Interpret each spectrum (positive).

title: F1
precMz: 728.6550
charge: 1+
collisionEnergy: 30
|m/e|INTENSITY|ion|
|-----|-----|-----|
|97.102|77|C7H13+|
|111.945|61||
|119.086|67|C9H11+|
|121.102|100|C9H13+|
|123.117|94|C9H15+|
|161.132|70|C12H17+|
Interpretation: Best ion formula, uncertain: C47H86NO4+. A better scan would help confirm this. Retention time: 1188 s.

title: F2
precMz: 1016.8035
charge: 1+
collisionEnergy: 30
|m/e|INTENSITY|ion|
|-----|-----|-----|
|107.085|8|C8H11+|
|109.101|7|C8H13+|
|117.070|4||
|119.085|5|C9H11+|
|121.101|15|C9H13+|
|123.117|3||
|131.086|6|C10H11+|
|133.101|4||
|135.117|8|C10H15+|
|145.102|5|C11H13+|
|159.117|5|C12H15+|
|201.165|3||
|307.299|33|C21H39O+|
|310.310|100|C20H40NO+|
|311.314|5||
|560.575|18|C38H74NO+|
|609.523|10|C41H69O3+|
|658.554|27|C38H77NO5P+|
Interpretation: Best ion formula, uncertain: C61H111NO8P+. Retention time: 1188 s.
Possible structures for C61H110NO8P [M+H]+ (probability): CCC=CCC=CCC=CCC=CCC=CCCCC(=O)OC(COCCCCCCCCCCCCC=CCCCC)COP(=O)(O)OCCNC(=O)CCCCCCCCCCCCCCCCC (0.17); CCC=CCC=CCC=CCC=CCC=CCC=CCCC(=O)OC(COCCCCCCCCCCCCCCCC)COP(=O)(O)OCCNC(=O)CCCCCCCCCCCCCCCCC (0.04); other (0.79)

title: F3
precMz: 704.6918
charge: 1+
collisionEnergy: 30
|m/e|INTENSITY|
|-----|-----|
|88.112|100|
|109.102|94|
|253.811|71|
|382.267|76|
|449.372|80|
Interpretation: Best ion formula, uncertain: C46H90NO3+. A better scan would help confirm this. Retention time: 1188 s.

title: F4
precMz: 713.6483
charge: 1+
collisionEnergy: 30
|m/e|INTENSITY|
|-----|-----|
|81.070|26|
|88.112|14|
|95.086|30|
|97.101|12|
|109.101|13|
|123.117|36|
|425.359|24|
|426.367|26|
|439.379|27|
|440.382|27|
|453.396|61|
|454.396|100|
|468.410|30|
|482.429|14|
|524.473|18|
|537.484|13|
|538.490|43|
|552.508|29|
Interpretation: Composition C43H86NO6+; not identified further. The selected precursor is its M+1 isotope peak. Retention time: 1188 s.

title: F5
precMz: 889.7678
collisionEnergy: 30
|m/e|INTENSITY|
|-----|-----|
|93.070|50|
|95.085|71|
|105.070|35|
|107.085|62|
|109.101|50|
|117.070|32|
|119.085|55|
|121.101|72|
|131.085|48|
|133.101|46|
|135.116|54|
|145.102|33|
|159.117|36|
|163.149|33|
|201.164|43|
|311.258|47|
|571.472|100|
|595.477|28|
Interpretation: Small ions: 135.116 C10H15+, 133.101 C10H13+, 131.085 C10H11+, 121.101 C9H13+, 119.085 C9H11+, 117.070 C9H9+, 109.101 C8H13+, 107.085 C8H11+, 105.070 C8H9+, 95.085 C7H11+, 93.070 C7H9+. Retention time: 1188 s.

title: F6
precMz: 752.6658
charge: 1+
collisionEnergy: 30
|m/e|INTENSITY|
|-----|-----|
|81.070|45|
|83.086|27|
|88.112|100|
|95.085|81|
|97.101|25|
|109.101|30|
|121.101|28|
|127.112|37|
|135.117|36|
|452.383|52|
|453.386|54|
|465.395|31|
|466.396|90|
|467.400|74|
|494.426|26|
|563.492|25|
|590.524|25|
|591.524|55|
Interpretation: Small ions: 135.117 C10H15+, 121.101 C9H13+, 109.101 C8H13+, 97.101 C7H13+, 95.085 C7H11+, 88.112 C5H14N+, 83.086 C6H11+, 81.070 C6H9+. Retention time: 1189 s.

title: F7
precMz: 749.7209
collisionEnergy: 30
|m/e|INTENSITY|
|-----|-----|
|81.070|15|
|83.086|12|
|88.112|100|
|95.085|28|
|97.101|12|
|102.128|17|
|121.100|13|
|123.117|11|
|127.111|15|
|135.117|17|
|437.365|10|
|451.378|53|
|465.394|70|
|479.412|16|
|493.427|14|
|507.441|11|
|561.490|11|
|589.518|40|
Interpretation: Small ions: 135.117 C10H15+, 127.111 C8H15O+, 121.100 C9H13+, 102.128 C6H16N+, 97.101 C7H13+, 95.085 C7H11+, 88.112 C5H14N+, 83.086 C6H11+, 81.070 C6H9+. Retention time: 1189 s.

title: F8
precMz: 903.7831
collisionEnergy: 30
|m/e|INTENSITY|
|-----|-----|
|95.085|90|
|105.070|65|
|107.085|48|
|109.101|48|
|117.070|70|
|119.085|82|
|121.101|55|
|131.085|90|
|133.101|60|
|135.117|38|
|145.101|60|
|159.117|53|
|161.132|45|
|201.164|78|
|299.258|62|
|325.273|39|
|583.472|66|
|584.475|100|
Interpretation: Composition C56H104NO7+; not identified further. Likely class: Glycerolipids. The selected precursor is its M+1 isotope peak. The spectrum may be mixed. Retention time: 1189 s.

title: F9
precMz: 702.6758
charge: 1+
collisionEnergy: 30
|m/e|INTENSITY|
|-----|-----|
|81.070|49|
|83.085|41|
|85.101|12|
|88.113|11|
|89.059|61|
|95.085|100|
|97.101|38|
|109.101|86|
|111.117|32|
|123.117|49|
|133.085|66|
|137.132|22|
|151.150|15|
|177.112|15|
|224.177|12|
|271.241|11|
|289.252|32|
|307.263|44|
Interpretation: Small ions: 137.132 C10H17+, 133.085 C6H13O3+, 123.117 C9H15+, 111.117 C8H15+, 109.101 C8H13+, 97.101 C7H13+, 95.085 C7H11+, 89.059 C4H9O2+, 85.101 C6H13+, 83.085 C6H11+, 81.070 C6H9+. Often a marker: 133.085 (polyethylene glycol unit), 89.059 (polyethylene glycol unit); isomers are possible. Retention time: 1189 s.

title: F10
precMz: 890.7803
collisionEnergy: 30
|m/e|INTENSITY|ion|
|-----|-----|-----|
|93.070|48|C7H9+|
|95.085|58|C7H11+|
|105.070|33|C8H9+|
|107.085|35|C8H11+|
|109.101|37|C8H13+|
|117.070|33|C9H9+|
|119.085|40|C9H11+|
|121.101|50|C9H13+|
|131.085|44|C10H11+|
|133.101|33|C10H13+|
|135.117|48|C10H15+|
|145.101|34|C11H13+|
|159.117|29|C12H15+|
|161.133|23|C12H17+|
|173.133|25|C13H17+|
|201.163|42|C15H21+|
|311.258|35|C19H35O3+|
|571.472|100||
Interpretation: Best ion formula, uncertain: C55H104NO7+. The spectrum may be mixed. Retention time: 1189 s.

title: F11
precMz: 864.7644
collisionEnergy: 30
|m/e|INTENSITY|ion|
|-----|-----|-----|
|91.054|47|C7H7+|
|93.070|60|C7H9+|
|95.085|84|C7H11+|
|105.070|29|C8H9+|
|107.085|47|C8H11+|
|109.101|50|C8H13+|
|117.070|34|C9H9+|
|119.085|44|C9H11+|
|121.101|55|C9H13+|
|131.085|63|C10H11+|
|135.116|40|C10H15+|
|145.101|38|C11H13+|
|161.132|31|C12H17+|
|163.148|40|C12H19+|
|201.163|55|C15H21+|
|285.244|69|C20H31N+•|
|545.456|100||
|569.457|41||
Interpretation: Composition C53H102NO7+; not identified further. Likely class: Glycerolipids. A better scan would help confirm this. The spectrum may be mixed. Retention time: 1189 s.

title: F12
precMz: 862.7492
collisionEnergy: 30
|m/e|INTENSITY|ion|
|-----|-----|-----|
|95.086|44|C7H11+|
|97.101|18|C7H13+|
|109.101|34|C8H13+|
|111.117|9|C8H15+|
|121.101|26|C9H13+|
|123.117|23|C9H15+|
|135.117|23|C10H15+|
|137.132|9|C10H17+|
|149.133|13||
|251.237|8|C17H31O+|
|325.274|11|C20H37O3+|
|549.487|36|C35H65O4+|
|559.474|8||
|561.492|16||
|575.503|55|C37H67O4+|
|577.481|100|C36H65O5+|
|578.488|13|C36H66O5+•|
|603.512|28||
Interpretation: Best ion formula, uncertain: C53H100NO7+. Retention time: 1189 s.

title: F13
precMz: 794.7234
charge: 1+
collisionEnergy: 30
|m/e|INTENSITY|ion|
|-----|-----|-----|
|87.036|5||
|88.112|100|C5H14N+|
|105.905|4||
|132.139|9|C7H18NO+|
|149.032|4||
|184.074|11|C9H12O4+•|
|474.979|4||
|506.510|5||
Interpretation: Best ion formula, uncertain: C49H96NO6+. Retention time: 1189 s.

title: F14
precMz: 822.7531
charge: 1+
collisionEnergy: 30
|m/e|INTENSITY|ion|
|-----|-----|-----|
|88.112|100||
|95.086|14|C7H11+|
|102.128|73||
|182.091|9||
|184.106|10||
|232.070|9||
|549.487|16|C35H65O4+|
|563.502|12|C36H67O4+|
Interpretation: Best ion formula, uncertain: C51H100NO6+. Likely class: Glycerolipids. Retention time: 1190 s.

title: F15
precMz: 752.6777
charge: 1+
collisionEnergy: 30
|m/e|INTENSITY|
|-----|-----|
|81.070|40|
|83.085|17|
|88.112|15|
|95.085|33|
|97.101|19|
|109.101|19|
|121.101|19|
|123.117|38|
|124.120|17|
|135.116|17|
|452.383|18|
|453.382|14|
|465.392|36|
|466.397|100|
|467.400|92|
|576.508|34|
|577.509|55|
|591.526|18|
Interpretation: Best ion formula, uncertain: C46H90NO6+. A better scan would help confirm this. Retention time: 1191 s.

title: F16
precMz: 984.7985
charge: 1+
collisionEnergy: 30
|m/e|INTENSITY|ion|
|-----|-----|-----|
|109.101|6|C8H13+|
|121.101|3||
|123.117|3||
|135.117|3||
|137.133|2||
|265.253|2||
|310.311|25|C20H40NO+|
|577.519|100|C37H69O4+|
|578.522|10||
|591.538|2||
Interpretation: [M+H]+ of C57H110NO9P; a weak lead is CCCCCCCCC=CCCCCCCCCCCCCCC(=O)OC(COC(=O)CCCCCCCCC)COP(=O)(O)OCCNC(=O)CCCCCCCCCCCCCCCCC or something close to it. Retention time: 1191 s.
Possible structures for C57H110NO9P [M+H]+ (probability): CCCCCCCCC=CCCCCCCCC(=O)OC(COC(=O)CCCCCCCCCCCCCCC)COP(=O)(O)OCCNC(=O)CCCCCCCCCCCCCCCCC (0.30); CCCCCCC=CCCCCCCCCCC(=O)OCC(COP(=O)(O)OCCNC(=O)CCCCCCCCCCCCCCCCC)OC(=O)CCCCCCCCCCCCCCC (0.17); CCCCCCCCC=CCCCCCCCCCCCCCCCC(=O)OC(COC(=O)CCCCCCC)COP(=O)(O)OCCNC(=O)CCCCCCCCCCCCCCCCC (0.04); CCCCCCCCC=CCCCCCCCCCCCCCC(=O)OC(COC(=O)CCCCCCCCC)COP(=O)(O)OCCNC(=O)CCCCCCCCCCCCCCCCC (0.04); other (0.45)

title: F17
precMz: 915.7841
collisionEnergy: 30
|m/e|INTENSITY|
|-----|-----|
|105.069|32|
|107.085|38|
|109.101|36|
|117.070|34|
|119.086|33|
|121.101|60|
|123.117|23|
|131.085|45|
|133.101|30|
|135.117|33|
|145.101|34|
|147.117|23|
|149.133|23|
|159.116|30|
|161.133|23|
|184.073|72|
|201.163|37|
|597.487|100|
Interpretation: Small ions: 147.117 C11H15+, 145.101 C11H13+, 135.117 C10H15+, 133.101 C10H13+, 131.085 C10H11+, 123.117 C9H15+, 121.101 C9H13+, 119.086 C9H11+, 117.070 C9H9+, 109.101 C8H13+, 107.085 C8H11+, 105.069 C8H9+. Retention time: 1191 s.

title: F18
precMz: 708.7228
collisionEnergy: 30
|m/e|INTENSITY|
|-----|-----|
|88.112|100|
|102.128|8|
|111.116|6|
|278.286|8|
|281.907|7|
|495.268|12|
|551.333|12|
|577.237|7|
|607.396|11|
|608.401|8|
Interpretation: Ranked ion formulas (unconfirmed): C46H94NO3+, score 0.76. Under C46H94NO3+: fragment formulas: 111.116 C8H15+, 102.128 C6H16N+, 88.112 C5H14N+. Retention time: 1191 s.

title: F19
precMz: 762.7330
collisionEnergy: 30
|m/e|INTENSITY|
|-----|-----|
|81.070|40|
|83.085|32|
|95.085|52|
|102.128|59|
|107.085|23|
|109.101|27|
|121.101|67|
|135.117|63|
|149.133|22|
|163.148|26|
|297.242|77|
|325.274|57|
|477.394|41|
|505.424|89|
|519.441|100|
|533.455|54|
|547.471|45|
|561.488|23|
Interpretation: Small ions: 163.148 C12H19+, 149.133 C11H17+, 135.117 C10H15+, 121.101 C9H13+, 109.101 C8H13+, 107.085 C8H11+, 102.128 C6H16N+, 95.085 C7H11+, 83.085 C6H11+, 81.070 C6H9+. The spectrum may be mixed. Retention time: 1191 s.

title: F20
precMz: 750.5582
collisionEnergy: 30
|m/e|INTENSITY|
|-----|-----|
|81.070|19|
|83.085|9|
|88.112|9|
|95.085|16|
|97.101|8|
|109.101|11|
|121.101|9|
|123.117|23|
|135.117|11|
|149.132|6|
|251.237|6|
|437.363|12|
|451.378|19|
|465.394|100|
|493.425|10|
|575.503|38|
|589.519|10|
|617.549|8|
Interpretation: Ranked ion formulas (unconfirmed): C47H77NO4P+, score 0.18. Small ions: 149.132 C11H17+, 135.117 C10H15+, 123.117 C9H15+, 121.101 C9H13+, 109.101 C8H13+, 97.101 C7H13+, 95.085 C7H11+, 88.112 C5H14N+, 83.085 C6H11+, 81.070 C6H9+. The spectrum may be mixed. Retention time: 1191 s.

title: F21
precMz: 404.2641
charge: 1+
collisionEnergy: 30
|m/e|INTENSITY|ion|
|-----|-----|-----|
|56.797|10||
|60.097|11||
|74.096|14|C4H12N+|
|88.112|100|C5H14N+|
|102.127|17|C6H16N+|
|167.711|11||
|243.660|11||
|302.621|13||
Interpretation: Best ion formula, uncertain: C20H38NO7+. A better scan would help confirm this. Retention time: 1191 s.

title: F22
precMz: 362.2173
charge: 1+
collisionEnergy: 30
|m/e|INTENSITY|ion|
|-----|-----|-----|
|86.322|30||
|88.112|100|C5H14N+|
|102.127|34|C6H16N+|
|136.892|27||
|165.226|32||
Interpretation: Best ion formula, uncertain: C17H32NO7+. Retention time: 1192 s.

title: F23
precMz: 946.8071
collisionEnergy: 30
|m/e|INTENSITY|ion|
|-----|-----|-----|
|102.128|100||
|109.101|52|C8H13+|
|123.117|52|C9H15+|
|135.117|42|C10H15+|
|286.952|33||
|293.208|38||
|425.087|42||
|601.514|40||
|603.535|48|C39H71O4+|
|617.556|44||
|663.456|38||
Interpretation: Best ion formula, uncertain: C58H108NO8+. A better scan would help confirm this. The spectrum may be mixed. Retention time: 1192 s.

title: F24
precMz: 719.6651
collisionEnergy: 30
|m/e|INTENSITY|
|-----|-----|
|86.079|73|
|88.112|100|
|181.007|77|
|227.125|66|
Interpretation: Best ion formula, uncertain: C45H87N2O4+. Another ion of the same compound would help confirm this. Much of the strong signal is not assigned to this ion. Retention time: 1192 s.

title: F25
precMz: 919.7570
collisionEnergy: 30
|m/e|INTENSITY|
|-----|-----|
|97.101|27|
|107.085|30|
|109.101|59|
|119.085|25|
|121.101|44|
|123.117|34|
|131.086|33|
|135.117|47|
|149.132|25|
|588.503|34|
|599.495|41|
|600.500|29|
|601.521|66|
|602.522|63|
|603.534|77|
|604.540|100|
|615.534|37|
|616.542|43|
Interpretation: Best ion formula, uncertain: C59H100NO6+. Likely class: Glycerolipids. The selected precursor is its M+1 isotope peak. The spectrum may be mixed. Retention time: 1192 s.

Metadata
Organism or sample type: Caenorhabditis elegans
Acquired on: Thermo Orbitrap ID-X Tribrid
This injection: genotype: wild type; time: day 1 adult; medium: NGM plates with OP50, 51 mM NaCl; material: whole worms (day 1 adults); method: positive mode lipidomics, C18; sample source: C.Elegans tissue
Dataset: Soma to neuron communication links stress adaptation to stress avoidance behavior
